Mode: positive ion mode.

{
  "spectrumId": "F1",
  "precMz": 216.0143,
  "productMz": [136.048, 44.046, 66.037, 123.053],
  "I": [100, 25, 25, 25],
  "annotation": ["C4H7N3NaO+", "", "", "C4H8N2NaO+"]
}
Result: [M+Na]+ of C4H8N3O4P; best candidate, uncertain: Phosphocreatinine, CN1CC(=O)NC1=NP(=O)(O)O. tR 7.6 min.
Chance of each structure for C4H8N3O4P [M+Na]+: Phosphocreatinine, CN1CC(=O)NC1=NP(=O)(O)O: 0.51 | not listed: 0.49

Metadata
Sample origin: Homo sapiens
Mass spectrometer: ABI Sciex 6600 TripleTOF
Strain: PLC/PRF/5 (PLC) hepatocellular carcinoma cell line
Material: Cultured cells
Genotype: wild type
This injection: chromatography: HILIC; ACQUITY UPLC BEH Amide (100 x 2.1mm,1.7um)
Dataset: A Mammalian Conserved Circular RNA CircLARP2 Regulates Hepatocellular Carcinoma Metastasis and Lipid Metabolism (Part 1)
